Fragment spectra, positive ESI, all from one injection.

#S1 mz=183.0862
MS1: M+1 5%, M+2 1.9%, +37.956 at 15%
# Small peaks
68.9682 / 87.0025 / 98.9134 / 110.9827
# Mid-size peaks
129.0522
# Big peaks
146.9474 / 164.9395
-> Ion formula probably C6H15O6+. Some main peaks are unassigned, so the spectrum may be mixed. Eluted at 12.7 min. Energy setting: 35.

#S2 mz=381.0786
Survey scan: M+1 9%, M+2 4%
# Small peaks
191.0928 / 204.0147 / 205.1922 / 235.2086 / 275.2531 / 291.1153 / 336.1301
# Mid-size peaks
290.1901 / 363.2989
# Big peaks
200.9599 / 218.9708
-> Tentative formulas, best first: C13H21N2O7S2+ (63% of fragment height). Top candidate: [M+H]+ of C13H20N2O7S2. Eluted at 12.8 min. Energy setting: 35.

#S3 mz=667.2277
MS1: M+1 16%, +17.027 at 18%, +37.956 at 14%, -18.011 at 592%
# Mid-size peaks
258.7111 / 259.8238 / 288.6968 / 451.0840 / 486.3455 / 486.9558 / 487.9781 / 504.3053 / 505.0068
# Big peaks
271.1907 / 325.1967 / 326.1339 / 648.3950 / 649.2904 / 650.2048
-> Tentative formulas, best first: C25H39N4O17+ (43% of fragment height). Eluted at 13.0 min. Energy setting: 35.

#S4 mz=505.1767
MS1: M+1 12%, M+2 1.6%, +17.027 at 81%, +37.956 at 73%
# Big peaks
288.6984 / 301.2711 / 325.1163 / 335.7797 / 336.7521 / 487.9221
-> Ion formula probably C18H33O16+. Some main peaks are unassigned, so the spectrum may be mixed. Eluted at 13.1 min. Energy setting: 35.

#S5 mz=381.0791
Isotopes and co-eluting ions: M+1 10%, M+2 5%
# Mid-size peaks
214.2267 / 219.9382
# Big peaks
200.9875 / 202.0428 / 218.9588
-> Likely inorganic or metal-containing ion. Eluted at 13.4 min. Energy setting: 35.

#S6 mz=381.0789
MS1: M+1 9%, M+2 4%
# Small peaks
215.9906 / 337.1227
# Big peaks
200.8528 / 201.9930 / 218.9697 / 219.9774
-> Likely inorganic or metal-containing ion. Eluted at 13.5 min. Energy setting: 35.

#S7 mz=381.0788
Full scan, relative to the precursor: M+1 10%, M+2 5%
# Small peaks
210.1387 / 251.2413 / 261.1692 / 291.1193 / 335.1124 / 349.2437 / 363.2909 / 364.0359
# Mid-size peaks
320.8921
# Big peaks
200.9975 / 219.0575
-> Tentative formulas, best first: C24H14ClN2O+ (59% of fragment height). Top candidate: [M+H]+ of C24H13ClN2O. Eluted at 13.7 min. Energy setting: 35.

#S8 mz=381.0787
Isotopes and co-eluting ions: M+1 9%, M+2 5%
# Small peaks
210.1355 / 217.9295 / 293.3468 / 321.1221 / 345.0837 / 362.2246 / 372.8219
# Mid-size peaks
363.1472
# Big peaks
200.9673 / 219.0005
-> Tentative formulas, best first: C12H17N2O12+ (61% of fragment height). Eluted at 13.7 min. Energy setting: 35.

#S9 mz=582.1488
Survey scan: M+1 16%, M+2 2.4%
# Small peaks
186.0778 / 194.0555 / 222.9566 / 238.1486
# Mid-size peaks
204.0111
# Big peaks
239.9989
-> Tentative formulas, best first: C27H30NNaO10P+ (100% of fragment height). Eluted at 13.8 min. Energy setting: 35.

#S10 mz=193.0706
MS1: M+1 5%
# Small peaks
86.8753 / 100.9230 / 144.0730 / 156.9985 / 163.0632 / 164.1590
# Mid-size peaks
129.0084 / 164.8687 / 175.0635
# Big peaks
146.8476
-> Ion formula probably C7H13O6+. Some main peaks are unassigned, so the spectrum may be mixed. Eluted at 13.8 min. Energy setting: 35.

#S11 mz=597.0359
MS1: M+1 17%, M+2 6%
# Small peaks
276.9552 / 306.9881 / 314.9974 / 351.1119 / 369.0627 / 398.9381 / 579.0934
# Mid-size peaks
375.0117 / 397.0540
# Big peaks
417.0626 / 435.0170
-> Tentative formulas, best first: C15H23N2O19P2+ (96% of fragment height). Top candidate: [M+H]+ of C15H22N2O19P2. Under C15H23N2O19P2+: peaks explained: 397.0540 C13H18O12P+, 375.0117 C13H12O11P+. Eluted at 14.3 min. Energy setting: 35.

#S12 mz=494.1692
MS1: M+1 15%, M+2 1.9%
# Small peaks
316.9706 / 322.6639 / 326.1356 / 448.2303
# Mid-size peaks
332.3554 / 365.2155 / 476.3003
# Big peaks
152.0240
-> Tentative formulas, best first: C20H34NO9P2+ (58% of fragment height). Eluted at 14.4 min. Energy setting: 35.

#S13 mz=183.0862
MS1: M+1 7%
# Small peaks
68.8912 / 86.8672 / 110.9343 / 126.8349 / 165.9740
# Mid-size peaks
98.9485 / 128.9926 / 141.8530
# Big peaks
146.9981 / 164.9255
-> Ion formula probably C6H15O6+. This scan alone may not settle the call. Some main peaks are unassigned, so the spectrum may be mixed. Eluted at 14.4 min. Energy setting: 35.

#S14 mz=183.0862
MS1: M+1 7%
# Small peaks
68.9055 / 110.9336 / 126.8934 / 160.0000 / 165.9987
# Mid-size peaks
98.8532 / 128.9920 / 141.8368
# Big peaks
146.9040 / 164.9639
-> Ion formula probably C6H15O6+. Some main peaks are unassigned, so the spectrum may be mixed. Eluted at 14.5 min. Energy setting: 35.

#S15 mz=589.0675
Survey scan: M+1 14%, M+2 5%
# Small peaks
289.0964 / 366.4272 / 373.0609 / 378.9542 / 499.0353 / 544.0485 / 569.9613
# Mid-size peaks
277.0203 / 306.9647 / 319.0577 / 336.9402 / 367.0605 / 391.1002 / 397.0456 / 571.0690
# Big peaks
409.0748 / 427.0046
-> Tentative formulas, best first: C14H27N2O19P2+ (89% of fragment height). Eluted at 14.6 min. Energy setting: 35.

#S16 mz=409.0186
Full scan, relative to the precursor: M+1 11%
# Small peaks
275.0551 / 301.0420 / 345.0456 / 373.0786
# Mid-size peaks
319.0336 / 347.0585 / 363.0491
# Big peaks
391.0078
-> Precursor loses H2O to 391.0078. Eluted at 14.7 min. Energy setting: 35.

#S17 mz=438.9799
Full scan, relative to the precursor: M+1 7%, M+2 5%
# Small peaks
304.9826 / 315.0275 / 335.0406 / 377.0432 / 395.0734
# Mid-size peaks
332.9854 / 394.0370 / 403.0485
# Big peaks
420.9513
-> Likely inorganic or metal-containing ion. This scan alone may not settle the call. Eluted at 14.7 min. Energy setting: 35.

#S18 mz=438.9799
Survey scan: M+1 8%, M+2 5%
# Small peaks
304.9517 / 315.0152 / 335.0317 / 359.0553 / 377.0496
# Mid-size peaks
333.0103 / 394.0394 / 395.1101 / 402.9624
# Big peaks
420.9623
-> Likely inorganic or metal-containing ion. This scan alone may not settle the call. Eluted at 14.8 min. Energy setting: 35.

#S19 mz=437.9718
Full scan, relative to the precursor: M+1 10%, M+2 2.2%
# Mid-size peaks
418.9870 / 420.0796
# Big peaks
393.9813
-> Likely inorganic or metal-containing ion. Eluted at 14.8 min. Energy setting: 35.

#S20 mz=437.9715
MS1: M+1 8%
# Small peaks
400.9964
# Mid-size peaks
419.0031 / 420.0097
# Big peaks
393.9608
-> Likely inorganic or metal-containing ion. This scan alone may not settle the call. Eluted at 14.8 min. Energy setting: 35.

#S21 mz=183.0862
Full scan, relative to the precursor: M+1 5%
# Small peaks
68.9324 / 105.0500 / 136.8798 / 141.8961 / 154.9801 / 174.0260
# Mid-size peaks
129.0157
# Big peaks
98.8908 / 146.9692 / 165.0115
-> Ion formula probably C6H15O6+. Some main peaks are unassigned, so the spectrum may be mixed. Eluted at 15.0 min. Energy setting: 35.

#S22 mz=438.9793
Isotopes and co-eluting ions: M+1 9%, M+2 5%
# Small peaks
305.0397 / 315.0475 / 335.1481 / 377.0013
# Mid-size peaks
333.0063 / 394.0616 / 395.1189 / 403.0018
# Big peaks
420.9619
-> Likely inorganic or metal-containing ion. This scan alone may not settle the call. Eluted at 15.2 min. Energy setting: 35.

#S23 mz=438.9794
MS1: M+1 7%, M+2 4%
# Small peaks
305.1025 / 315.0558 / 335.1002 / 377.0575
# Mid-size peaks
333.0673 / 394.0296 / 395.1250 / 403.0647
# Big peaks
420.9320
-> Likely inorganic or metal-containing ion. This scan alone may not settle the call. Eluted at 15.2 min. Energy setting: 35.

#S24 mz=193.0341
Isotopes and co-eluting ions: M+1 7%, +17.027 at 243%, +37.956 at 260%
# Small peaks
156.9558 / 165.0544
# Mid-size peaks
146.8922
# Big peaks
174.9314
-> Likely inorganic or metal-containing ion. Eluted at 15.3 min. Energy setting: 35.

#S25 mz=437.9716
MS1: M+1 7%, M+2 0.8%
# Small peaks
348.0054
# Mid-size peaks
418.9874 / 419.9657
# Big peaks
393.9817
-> Likely inorganic or metal-containing ion. Eluted at 15.3 min. Energy setting: 35.

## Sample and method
Listed for the study as a whole: Petroselinum crispum, blank sample
Instrument: LTQ-FT (Thermo Fisher Scientific)
Sample metadata: organism: Petroselinum crispum; cultivar: Paramount; treatment: cultivation shelf grown, 34S labeled
Dataset: LC-MS analysis of parsley
